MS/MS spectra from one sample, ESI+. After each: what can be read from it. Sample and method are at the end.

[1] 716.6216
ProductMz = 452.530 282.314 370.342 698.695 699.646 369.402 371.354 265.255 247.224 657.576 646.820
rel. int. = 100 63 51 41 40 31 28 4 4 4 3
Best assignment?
Tentative composition C49H80NO2+. The selected precursor is its M+2 isotope peak. RT 71.9 min.

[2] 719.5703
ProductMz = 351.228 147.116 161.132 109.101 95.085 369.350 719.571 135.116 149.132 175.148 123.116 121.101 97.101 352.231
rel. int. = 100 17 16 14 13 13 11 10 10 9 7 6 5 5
ion = [C22H32NaO2+] [C11H15+] [C12H17+] [C8H13+] [C7H11+] - [C49H76NaO2+ precursor] [C10H15+] [C11H17+] [C13H19+] [C9H15+] [C9H13+] [C7H13+] -
What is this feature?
Probably CE 22:6, C49H76O2, as [M+Na]+. Estimated probability 0.78. RT 71.9 min.

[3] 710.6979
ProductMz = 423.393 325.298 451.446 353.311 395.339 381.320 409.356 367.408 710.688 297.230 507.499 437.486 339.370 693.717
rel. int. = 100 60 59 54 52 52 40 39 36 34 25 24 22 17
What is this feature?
Tentative composition C45H92NO4+. This scan alone may not settle the call. Much of the strong signal is not assigned to this ion. RT 71.5 min.

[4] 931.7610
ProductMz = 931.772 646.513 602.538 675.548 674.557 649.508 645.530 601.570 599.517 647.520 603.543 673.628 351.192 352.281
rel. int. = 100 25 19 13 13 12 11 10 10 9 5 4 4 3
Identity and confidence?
Tentative composition C59H102NaO6+. RT 71.2 min.

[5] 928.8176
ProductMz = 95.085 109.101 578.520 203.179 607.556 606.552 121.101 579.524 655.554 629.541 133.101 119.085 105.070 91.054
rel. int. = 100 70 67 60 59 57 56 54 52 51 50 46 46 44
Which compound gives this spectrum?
Tentative composition C59H108NO6+. The selected precursor is its M+2 isotope peak. Estimated probability 0.82. RT 71.3 min.

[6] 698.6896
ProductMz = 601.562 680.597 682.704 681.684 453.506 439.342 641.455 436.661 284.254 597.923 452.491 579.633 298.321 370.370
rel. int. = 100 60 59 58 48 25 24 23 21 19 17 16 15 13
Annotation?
Tentative composition C44H90NO4+. The selected precursor is its M+2 isotope peak. RT 71.3 min.

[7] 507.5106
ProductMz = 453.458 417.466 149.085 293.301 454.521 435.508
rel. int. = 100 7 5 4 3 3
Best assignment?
Tentative composition C34H67O2+. This scan alone may not settle the call. Much of the strong signal is not assigned to this ion. RT 70.7 min.

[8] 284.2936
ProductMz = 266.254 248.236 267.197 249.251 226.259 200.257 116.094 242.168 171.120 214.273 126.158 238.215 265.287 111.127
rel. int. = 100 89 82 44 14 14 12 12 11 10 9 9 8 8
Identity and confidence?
Tentative composition C18H38NO+. RT 71.8 min.

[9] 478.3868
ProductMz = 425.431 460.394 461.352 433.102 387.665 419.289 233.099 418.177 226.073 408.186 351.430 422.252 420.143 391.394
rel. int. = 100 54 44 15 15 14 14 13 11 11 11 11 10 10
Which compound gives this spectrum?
Tentative composition C29H52NO4+. RT 71.1 min.

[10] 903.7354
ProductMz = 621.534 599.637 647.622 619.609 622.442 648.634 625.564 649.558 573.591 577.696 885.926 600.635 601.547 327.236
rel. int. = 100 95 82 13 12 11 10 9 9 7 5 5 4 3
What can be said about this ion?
Composition C57H100NaO6+; not identified further. This scan alone may not settle the call. RT 70.8 min.

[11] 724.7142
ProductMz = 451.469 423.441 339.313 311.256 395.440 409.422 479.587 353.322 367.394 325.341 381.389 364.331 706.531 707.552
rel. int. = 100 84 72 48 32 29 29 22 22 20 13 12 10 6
ion = - - - [C19H35O3+] - - - [C26H41+] [C25H51O+] - - - - -
Identity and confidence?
Tentative composition C46H94NO4+. This scan alone may not settle the call. Estimated probability 0.78. RT 72.0 min.

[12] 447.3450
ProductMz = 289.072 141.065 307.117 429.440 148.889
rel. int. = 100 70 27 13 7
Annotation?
Tentative composition C28H47O4+. This scan alone may not settle the call. Much of the strong signal is not assigned to this ion. RT 71.2 min.

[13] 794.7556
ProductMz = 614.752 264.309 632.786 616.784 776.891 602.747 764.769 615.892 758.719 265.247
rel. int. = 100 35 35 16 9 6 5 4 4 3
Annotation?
Tentative composition C50H100NO5+. This scan alone may not settle the call. RT 71.1 min.

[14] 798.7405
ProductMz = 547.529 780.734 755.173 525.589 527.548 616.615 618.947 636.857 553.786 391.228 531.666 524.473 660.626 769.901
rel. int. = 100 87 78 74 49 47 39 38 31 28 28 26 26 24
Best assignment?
Tentative composition C49H98NO6+. The selected precursor is its M+2 isotope peak. RT 70.7 min.

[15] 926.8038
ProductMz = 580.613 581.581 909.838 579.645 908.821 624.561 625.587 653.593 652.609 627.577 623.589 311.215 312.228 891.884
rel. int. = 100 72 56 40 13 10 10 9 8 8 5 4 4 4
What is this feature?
Tentative composition C59H106NO6+. The selected precursor is its M+2 isotope peak. RT 71.0 min.

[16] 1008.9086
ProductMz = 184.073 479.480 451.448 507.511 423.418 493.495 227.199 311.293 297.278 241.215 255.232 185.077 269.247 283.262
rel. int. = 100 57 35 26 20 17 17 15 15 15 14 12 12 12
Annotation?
Unassigned. RT 71.6 min.

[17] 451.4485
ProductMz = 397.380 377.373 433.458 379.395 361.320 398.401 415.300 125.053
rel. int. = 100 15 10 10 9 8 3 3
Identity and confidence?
Tentative composition C30H59O2+. This scan alone may not settle the call. Much of the strong signal is not assigned to this ion. RT 71.3 min.

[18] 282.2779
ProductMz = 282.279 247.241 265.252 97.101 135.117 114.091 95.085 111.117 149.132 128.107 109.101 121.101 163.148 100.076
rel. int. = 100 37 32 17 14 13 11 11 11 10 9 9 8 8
ion = [C18H36NO+ precursor] [C18H31+ loss of H2O + NH3] [C18H33O+ loss of NH3] [C7H13+] [C10H15+] [C6H12NO+] [C7H11+] [C8H15+] [C11H17+] [C7H14NO+] [C8H13+] [C9H13+] - [C5H10NO+]
Which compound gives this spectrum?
A weak lead: FA 18:1 amide, C18H35NO, [M+H]+. Estimated probability 0.51. RT 71.2 min.

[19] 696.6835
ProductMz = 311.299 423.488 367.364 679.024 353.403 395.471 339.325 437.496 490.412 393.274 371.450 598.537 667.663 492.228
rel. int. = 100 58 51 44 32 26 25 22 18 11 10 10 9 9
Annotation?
Tentative composition C44H90NO4+. Much of the strong signal is not assigned to this ion. RT 71.2 min.

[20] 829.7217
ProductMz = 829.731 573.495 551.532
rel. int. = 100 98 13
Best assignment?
Tentative composition C53H97O6+. Much of the strong signal is not assigned to this ion. RT 71.5 min.

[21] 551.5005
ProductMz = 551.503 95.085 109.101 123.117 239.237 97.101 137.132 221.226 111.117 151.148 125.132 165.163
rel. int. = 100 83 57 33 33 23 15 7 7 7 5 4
ion = [C35H67O4+ precursor] [C7H11+] [C8H13+] [C9H15+] [C16H31O+] [C7H13+] [C10H17+] [C16H29+] [C8H15+] [C11H19+] [C9H17+] [C12H21+]
Identity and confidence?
Composition C35H67O4+; not identified further. Likely class: Glycerolipids. Estimated probability 1.00. RT 71.4 min.

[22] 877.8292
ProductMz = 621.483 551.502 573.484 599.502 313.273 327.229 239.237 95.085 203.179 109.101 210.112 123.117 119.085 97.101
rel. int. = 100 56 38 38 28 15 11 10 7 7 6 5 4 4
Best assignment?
Tentative composition C55H109N2O5+. This ion alone may not settle the call. RT 70.5 min.

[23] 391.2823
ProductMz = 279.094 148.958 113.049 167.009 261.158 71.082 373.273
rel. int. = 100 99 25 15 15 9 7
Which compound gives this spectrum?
Tentative composition C24H39O4+. Much of the strong signal is not assigned to this ion. RT 71.9 min.

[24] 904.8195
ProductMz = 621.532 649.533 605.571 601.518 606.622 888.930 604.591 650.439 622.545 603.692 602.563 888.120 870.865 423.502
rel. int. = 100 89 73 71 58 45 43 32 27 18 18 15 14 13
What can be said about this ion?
Tentative composition C57H108NO6+. The selected precursor is its M+2 isotope peak. RT 71.6 min.

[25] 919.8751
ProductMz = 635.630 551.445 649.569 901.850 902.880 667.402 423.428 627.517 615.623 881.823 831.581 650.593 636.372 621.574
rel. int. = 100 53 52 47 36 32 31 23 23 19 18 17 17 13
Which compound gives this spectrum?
Tentative composition C58H115N2O5+. This scan alone may not settle the call. RT 71.8 min.

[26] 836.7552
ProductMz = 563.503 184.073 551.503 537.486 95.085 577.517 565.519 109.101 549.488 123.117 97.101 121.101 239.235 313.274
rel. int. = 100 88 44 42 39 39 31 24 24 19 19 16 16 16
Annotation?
Fragments with one fitting formula: 123.117 C9H15+, 121.101 C9H13+, 109.101 C8H13+, 97.101 C7H13+, 95.085 C7H11+. RT 71.2 min.

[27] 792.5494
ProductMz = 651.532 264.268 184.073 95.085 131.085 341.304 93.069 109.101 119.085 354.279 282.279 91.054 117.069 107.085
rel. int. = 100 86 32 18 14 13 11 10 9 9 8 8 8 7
ion = - [C18H34N+] [C5H15NO4P+] [C7H11+] [C10H11+] [C21H41O3+] [C7H9+] [C8H13+] [C9H11+] [C24H36NO+] [C18H36NO+] [C7H7+] [C9H9+] [C8H11+]
What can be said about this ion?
Composition C45H79NO8P+; not identified further. Estimated probability 1.00. RT 71.3 min.

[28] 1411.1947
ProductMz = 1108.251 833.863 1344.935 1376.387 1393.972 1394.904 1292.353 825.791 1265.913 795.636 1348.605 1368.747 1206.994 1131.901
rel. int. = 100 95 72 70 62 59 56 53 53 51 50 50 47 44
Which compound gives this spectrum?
Tentative composition C98H156NO4+. This ion alone may not settle the call. RT 72.0 min.

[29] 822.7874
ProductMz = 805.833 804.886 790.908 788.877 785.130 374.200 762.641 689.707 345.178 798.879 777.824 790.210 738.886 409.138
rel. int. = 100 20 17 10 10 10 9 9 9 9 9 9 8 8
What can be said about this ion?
Tentative composition C52H104NO5+. This scan alone may not settle the call. RT 71.9 min.

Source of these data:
Organism or sample type: Mus musculus
Instrument: LTQ Orbitrap Velos
Study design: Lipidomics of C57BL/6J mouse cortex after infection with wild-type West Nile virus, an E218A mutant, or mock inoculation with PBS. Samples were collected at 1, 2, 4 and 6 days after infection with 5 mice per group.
Run details: material: brain cortex; time: 1 days; strain: C57BL/6J; treatment: mock (PBS); method: LC-MS/MS lipidomics, positive mode, C18 150 mm; extract: MPLEx chloroform/methanol, lipid phase
Dataset: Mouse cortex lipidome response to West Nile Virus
Keywords: omics, lipidomics, WNV
